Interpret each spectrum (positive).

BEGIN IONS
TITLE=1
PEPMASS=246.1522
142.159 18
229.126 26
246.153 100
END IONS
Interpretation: Ion C12H24NO2S+, likely [M+H]+ of C12H23NO2S; structure open. A better scan would help confirm this.
Fragment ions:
- 246.153 precursor
- 229.126 C12H21O2S+ loss of NH3
- 142.159 C9H20N+

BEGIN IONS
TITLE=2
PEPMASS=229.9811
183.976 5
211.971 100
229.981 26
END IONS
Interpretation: Ion C8H9BrNO2+, likely [M+H]+ of C8H8BrNO2; structure open. Likely class: Benzene and substituted derivatives.
Fragment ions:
- 229.981 precursor
- 211.971 C8H7BrNO+ loss of H2O
- 183.976 C7H7BrN+ loss of CH2O2
Candidates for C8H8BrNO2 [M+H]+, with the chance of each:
- 2-amino-3-bromo-5-methylbenzoic acid, Cc1cc(Br)c(N)c(C(=O)O)c1 (0.07)
- 2-amino-5-bromo-3-methylbenzoic acid, Cc1cc(Br)cc(C(=O)O)c1N (0.06)
- something else (0.87)

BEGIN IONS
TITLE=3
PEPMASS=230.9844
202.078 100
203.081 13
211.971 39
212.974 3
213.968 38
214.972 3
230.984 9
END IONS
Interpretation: Ion formula C8H9BrNO2+; adduct and structure open. The selected precursor is its M+1 isotope peak.

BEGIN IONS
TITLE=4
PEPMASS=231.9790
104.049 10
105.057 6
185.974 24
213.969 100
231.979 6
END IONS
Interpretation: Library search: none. No formula scored well. Precursor loses H2O to 213.969, CH2O2 to 185.974.

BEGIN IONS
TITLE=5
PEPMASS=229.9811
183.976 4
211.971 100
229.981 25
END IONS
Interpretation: Ion C8H9BrNO2+, likely [M+H]+ of C8H8BrNO2; structure open. Likely class: Benzene and substituted derivatives.
Fragment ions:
- 229.981 precursor
- 211.971 C8H7BrNO+ loss of H2O
- 183.976 C7H7BrN+ loss of CH2O2
Candidates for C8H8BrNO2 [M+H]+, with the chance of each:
- 2-amino-3-bromo-5-methylbenzoic acid, Cc1cc(Br)c(N)c(C(=O)O)c1 (0.07)
- 2-amino-5-bromo-3-methylbenzoic acid, Cc1cc(Br)cc(C(=O)O)c1N (0.06)
- something else (0.87)

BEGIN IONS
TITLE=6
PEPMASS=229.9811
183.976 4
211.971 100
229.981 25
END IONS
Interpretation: Ion C8H9BrNO2+, likely [M+H]+ of C8H8BrNO2; structure open. Likely class: Benzene and substituted derivatives.
Fragment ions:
- 229.981 precursor
- 211.971 C8H7BrNO+ loss of H2O
Candidates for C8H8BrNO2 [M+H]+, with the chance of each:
- 2-amino-3-bromo-5-methylbenzoic acid, Cc1cc(Br)c(N)c(C(=O)O)c1 (0.07)
- 2-amino-5-bromo-3-methylbenzoic acid, Cc1cc(Br)cc(C(=O)O)c1N (0.06)
- something else (0.87)

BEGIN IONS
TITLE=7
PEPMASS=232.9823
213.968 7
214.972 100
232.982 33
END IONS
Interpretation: Likely inorganic or metal-containing ion. A better scan would help confirm this.

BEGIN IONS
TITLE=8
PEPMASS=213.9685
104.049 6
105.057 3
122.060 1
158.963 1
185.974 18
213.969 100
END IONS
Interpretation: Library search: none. No formula scored well. Precursor loses CO to 185.974.
